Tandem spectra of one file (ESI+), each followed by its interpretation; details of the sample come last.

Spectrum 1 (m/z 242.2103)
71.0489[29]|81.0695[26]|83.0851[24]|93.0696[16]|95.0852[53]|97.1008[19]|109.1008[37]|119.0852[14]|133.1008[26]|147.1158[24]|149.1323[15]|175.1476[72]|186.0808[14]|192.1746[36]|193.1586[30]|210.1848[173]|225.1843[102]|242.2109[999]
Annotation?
Losses from the precursor: NH3 to 225.1843, CH4O to 210.1848. [M+H]+ of C14H27NO2; a weak lead is methyl (Z)-13-aminotridec-8-enoate, COC(=O)CCCCCCC=CCCCCN or something close to it. Eluted at 891 s.
Ranked candidates for C14H27NO2 [M+H]+: methyl (Z)-13-aminotridec-8-enoate, COC(=O)CCCCCCC=CCCCCN: 0.53; other: 0.47

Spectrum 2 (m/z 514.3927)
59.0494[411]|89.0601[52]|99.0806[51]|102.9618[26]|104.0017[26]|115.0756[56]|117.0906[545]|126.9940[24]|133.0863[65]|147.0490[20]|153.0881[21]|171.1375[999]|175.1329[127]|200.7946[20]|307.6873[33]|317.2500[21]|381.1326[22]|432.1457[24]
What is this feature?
Ion C25H56NO9+, likely [M+NH4]+ of C25H52O9; structure open. Class: Organooxygen compounds. A better scan would help confirm this. Eluted at 894 s.
Ranked candidates for C25H52O9 [M+NH4]+: COC(C)COC(C)COC(C)COC(C)COC(C)COC(C)COC(C)COC(C)CO: 0.14; COCC(C)OCC(C)OCC(C)OCC(C)OCC(C)OCC(C)OCC(C)OCC(C)O: 0.07; other: 0.79

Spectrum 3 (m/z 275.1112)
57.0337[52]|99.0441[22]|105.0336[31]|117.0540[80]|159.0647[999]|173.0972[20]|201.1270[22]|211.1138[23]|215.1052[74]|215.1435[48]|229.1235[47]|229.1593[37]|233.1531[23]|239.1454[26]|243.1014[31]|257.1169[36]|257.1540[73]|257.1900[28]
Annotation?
Fragments: 159.0647 C7H11O4+, 117.0540 C5H9O3+, 57.0337 C3H5O+. Tentative composition C12H19O7+. Eluted at 910 s.
Ranked candidates for C12H18O7 [M+H]+: 2,3-diacetyloxypropyl 4-oxopentanoate, CC(=O)CCC(=O)OCC(COC(C)=O)OC(C)=O: 0.09; CC(=O)CCC(=O)OC(COC(C)=O)COC(C)=O (in silico): 0.08; other: 0.83

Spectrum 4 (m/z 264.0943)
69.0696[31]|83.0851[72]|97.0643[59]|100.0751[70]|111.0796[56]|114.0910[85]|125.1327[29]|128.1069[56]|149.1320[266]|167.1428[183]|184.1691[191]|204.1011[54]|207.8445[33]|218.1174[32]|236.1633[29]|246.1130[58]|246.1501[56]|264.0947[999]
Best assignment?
Peaks explained: 184.1691 C11H22NO+, 114.0910 C6H12NO+, 83.0851 C6H11+. Tentative composition C11H23BrNO+. Eluted at 910 s.

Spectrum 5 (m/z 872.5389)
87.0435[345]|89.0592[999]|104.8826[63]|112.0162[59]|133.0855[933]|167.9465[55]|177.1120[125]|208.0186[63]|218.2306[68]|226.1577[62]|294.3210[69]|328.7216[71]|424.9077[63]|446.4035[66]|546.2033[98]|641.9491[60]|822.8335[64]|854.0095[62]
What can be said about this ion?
Fragments with one fitting formula: 133.0855 C6H13O3+, 89.0592 C4H9O2+, 87.0435 C4H7O2+. No formula scored well. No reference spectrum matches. Eluted at 911 s.

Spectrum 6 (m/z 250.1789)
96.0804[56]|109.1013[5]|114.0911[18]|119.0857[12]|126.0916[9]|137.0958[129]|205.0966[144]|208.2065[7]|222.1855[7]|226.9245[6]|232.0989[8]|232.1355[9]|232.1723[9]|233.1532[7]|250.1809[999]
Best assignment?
Ion C15H24NO2+, likely [M+H]+ of C15H23NO2; structure open. Eluted at 923 s.

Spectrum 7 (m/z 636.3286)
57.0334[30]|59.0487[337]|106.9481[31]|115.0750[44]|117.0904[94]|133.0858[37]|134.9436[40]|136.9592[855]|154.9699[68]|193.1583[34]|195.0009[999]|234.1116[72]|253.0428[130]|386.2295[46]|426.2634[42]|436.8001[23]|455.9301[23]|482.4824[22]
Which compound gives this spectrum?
Fragments with one fitting formula: 117.0904 C6H13O2+, 59.0487 C3H7O+. No formula scored well. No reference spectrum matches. Eluted at 947 s.

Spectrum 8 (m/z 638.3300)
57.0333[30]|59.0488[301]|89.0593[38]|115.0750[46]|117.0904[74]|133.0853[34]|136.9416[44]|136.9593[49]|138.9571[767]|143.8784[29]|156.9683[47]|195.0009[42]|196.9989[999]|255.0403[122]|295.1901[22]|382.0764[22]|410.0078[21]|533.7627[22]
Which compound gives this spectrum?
Fragments with one fitting formula: 117.0904 C6H13O2+, 59.0488 C3H7O+. No formula scored well. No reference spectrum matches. Eluted at 948 s.

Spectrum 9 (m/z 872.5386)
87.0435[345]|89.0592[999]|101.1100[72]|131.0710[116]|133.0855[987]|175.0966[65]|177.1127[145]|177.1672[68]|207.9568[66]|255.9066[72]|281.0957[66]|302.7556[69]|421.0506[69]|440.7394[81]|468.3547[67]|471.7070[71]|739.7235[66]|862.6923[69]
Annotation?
Fragments: 281.0957 C21H13O+, 133.0855 C6H13O3+, 89.0592 C4H9O2+, 87.0435 C4H7O2+. [M+NH4]+ of C38H78O20; a weak lead is OCCOCCOCCOCCOCCOCCOCCOCCOCCOCCOCCOCCOCCOCCOCCOCCOCCOCCOCCO or something close to it. Class: Organooxygen compounds. Eluted at 951 s.
Ranked candidates for C38H78O20 [M+NH4]+: OCCOCCOCCOCCOCCOCCOCCOCCOCCOCCOCCOCCOCCOCCOCCOCCOCCOCCOCCO: 0.41; other: 0.59

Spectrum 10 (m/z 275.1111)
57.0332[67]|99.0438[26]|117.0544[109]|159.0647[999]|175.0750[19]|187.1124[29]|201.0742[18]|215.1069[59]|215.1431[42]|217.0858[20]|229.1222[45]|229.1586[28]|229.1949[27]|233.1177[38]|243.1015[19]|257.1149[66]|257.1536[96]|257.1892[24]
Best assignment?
Tentative composition C12H19O7+. Eluted at 954 s.
Ranked candidates for C12H18O7 [M+H]+: 2,3-diacetyloxypropyl 4-oxopentanoate, CC(=O)CCC(=O)OCC(COC(C)=O)OC(C)=O: 0.09; CC(=O)CCC(=O)OC(COC(C)=O)COC(C)=O (in silico): 0.08; other: 0.83

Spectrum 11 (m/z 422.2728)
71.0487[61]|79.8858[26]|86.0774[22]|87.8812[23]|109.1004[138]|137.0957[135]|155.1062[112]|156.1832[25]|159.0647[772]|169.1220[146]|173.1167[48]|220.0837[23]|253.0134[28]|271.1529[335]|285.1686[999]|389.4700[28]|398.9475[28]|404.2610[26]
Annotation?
Fragments with one fitting formula: 169.1220 C10H17O2+, 159.0647 C7H11O4+, 155.1062 C9H15O2+, 137.0957 C9H13O+, 109.1004 C8H13+, 71.0487 C4H7O+. Candidate ion formulas, none certain: C20H40NO8+ 0.81. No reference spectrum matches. Eluted at 962 s.

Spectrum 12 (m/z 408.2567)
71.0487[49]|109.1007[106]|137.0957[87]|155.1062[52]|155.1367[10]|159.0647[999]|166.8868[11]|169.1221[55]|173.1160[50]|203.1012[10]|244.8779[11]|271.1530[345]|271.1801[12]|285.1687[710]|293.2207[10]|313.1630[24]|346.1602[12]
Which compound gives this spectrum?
Fragments with one fitting formula: 169.1221 C10H17O2+, 159.0647 C7H11O4+, 155.1062 C9H15O2+, 137.0957 C9H13O+, 109.1007 C8H13+. Candidate ion formulas, none certain: C19H38NO8+ 0.37. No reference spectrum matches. Eluted at 964 s.

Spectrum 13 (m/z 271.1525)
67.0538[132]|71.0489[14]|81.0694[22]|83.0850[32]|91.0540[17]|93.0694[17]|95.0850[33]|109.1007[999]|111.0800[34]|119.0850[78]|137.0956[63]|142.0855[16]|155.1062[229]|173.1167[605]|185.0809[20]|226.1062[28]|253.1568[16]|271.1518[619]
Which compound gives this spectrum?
Losses from the precursor: C6H10O5 to 109.1007. Assigned ions: 173.1167 C9H17O3+, 109.1007 C8H13+. Ion C14H23O5+, likely [M+H]+ of C14H22O5; structure open. Class: Fatty Acyls. Eluted at 965 s.

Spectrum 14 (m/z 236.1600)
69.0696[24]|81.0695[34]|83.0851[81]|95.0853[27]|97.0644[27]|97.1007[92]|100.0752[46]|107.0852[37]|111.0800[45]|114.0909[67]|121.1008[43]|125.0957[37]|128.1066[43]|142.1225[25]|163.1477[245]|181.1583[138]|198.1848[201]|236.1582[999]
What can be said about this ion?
Fragments with one fitting formula: 163.1477 C12H19+, 128.1066 C7H14NO+, 125.0957 C8H13O+, 114.0909 C6H12NO+, 111.0800 C7H11O+, 100.0752 C5H10NO+, 97.1007 C7H13+, 83.0851 C6H11+. No formula scored well. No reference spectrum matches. Eluted at 967 s.

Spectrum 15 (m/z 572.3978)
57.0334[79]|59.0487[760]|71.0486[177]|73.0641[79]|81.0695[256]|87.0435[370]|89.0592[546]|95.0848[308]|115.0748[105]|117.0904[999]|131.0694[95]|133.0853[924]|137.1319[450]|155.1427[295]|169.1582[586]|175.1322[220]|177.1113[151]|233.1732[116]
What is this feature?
Tentative composition C27H58NO11+. Eluted at 976 s.

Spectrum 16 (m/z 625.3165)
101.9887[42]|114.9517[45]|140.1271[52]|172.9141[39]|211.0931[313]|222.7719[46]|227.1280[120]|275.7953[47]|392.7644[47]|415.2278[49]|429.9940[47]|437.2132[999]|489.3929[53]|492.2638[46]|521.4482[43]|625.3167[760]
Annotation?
Tentative composition C30H50NaO12+. Eluted at 986 s.

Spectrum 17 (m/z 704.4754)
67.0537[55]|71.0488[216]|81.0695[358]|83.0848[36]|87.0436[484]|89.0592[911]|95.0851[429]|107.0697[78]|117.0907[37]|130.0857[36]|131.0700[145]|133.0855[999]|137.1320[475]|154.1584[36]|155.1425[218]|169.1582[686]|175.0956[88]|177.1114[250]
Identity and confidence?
Fragment formulas: 169.1582 C11H21O+, 133.0855 C6H13O3+, 89.0592 C4H9O2+. Tentative composition C33H70NO14+. Eluted at 987 s.

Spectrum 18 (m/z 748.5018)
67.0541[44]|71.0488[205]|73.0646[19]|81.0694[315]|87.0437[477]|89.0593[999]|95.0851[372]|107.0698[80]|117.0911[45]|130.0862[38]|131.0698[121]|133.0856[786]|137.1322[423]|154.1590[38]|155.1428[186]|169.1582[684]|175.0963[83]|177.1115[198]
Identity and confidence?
Fragments with one fitting formula: 169.1582 C11H21O+, 137.1322 C10H17+, 133.0856 C6H13O3+, 95.0851 C7H11+, 89.0593 C4H9O2+, 87.0437 C4H7O2+, 81.0694 C6H9+, 71.0488 C4H7O+. Candidate ion formulas, none certain: C35H74NO15+ 0.37. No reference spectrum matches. Eluted at 990 s.

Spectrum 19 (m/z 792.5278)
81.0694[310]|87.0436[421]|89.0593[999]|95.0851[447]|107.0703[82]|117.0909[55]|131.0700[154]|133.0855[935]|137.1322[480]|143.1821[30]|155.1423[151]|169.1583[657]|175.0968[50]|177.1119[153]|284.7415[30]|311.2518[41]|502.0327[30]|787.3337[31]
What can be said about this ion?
Fragments with one fitting formula: 169.1583 C11H21O+, 137.1322 C10H17+, 133.0855 C6H13O3+, 131.0700 C6H11O3+, 95.0851 C7H11+, 89.0593 C4H9O2+, 87.0436 C4H7O2+, 81.0694 C6H9+. No formula scored well. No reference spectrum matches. Eluted at 993 s.

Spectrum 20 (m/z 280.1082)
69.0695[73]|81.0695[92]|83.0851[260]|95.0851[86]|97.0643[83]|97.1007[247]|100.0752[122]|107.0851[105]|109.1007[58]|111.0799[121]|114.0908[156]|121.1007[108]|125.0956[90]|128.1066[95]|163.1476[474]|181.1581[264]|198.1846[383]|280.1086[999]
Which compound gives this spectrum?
Fragments with one fitting formula: 163.1476 C12H19+, 121.1007 C9H13+, 114.0908 C6H12NO+, 111.0799 C7H11O+, 107.0851 C8H11+, 100.0752 C5H10NO+, 97.1007 C7H13+, 83.0851 C6H11+. No formula scored well. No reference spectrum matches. Eluted at 998 s.

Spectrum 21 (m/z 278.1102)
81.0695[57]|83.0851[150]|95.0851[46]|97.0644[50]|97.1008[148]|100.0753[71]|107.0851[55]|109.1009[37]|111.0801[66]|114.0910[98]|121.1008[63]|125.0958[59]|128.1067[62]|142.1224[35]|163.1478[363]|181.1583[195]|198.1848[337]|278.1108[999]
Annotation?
Ion C12H25BrNO+, likely [M+H]+ of C12H24BrNO; structure open. Eluted at 999 s.
Ranked candidates for C12H24BrNO [M+H]+: 12-bromododecanamide, NC(=O)CCCCCCCCCCCBr: 0.37; other: 0.63

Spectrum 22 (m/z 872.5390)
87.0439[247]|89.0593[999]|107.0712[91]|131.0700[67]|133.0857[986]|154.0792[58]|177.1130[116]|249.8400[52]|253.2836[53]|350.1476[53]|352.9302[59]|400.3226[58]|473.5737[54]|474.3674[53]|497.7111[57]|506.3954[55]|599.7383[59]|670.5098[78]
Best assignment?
Fragments with one fitting formula: 133.0857 C6H13O3+, 131.0700 C6H11O3+, 89.0593 C4H9O2+, 87.0439 C4H7O2+. No formula scored well. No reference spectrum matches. Eluted at 1000 s.

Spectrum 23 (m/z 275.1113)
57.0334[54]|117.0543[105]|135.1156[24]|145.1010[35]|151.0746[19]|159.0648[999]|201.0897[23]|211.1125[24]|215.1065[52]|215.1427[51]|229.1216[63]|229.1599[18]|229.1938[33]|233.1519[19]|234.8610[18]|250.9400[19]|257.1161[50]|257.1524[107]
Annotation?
Tentative composition C12H19O7+. Eluted at 1005 s.
Ranked candidates for C12H18O7 [M+H]+: 2,3-diacetyloxypropyl 4-oxopentanoate, CC(=O)CCC(=O)OCC(COC(C)=O)OC(C)=O: 0.09; CC(=O)CCC(=O)OC(COC(C)=O)COC(C)=O (in silico): 0.08; other: 0.83

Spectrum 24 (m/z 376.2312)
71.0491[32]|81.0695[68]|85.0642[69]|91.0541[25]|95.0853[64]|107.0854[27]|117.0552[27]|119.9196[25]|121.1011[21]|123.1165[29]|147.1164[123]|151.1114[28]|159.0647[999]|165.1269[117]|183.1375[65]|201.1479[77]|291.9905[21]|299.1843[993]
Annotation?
Assigned ions: 299.1843 C16H27O5+, 201.1479 C11H21O3+, 165.1269 C11H17O+, 159.0647 C7H11O4+, 147.1164 C11H15+, 85.0642 C5H9O+. Tentative composition C18H34NO7+. Eluted at 1007 s.

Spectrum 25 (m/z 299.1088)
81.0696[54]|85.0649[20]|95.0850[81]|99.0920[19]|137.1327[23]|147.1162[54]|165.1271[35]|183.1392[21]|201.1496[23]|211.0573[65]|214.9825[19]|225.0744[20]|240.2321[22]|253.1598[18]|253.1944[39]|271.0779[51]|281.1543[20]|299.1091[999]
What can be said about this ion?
Losses from the precursor: C2H4 to 271.0779. Peaks explained: 211.0573 C8H12NaO5+, 147.1162 C11H15+, 95.0850 C7H11+, 81.0696 C6H9+. Tentative composition C12H20NaO7+. Eluted at 1011 s.
Ranked candidates for C12H20O7 [M+Na]+: Triethyl citrate, CCOC(=O)CC(O)(CC(=O)OCC)C(=O)OCC: 0.35; other: 0.65

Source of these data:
Instrument: LTQ Orbitrap Elite
Run type: blank
Title: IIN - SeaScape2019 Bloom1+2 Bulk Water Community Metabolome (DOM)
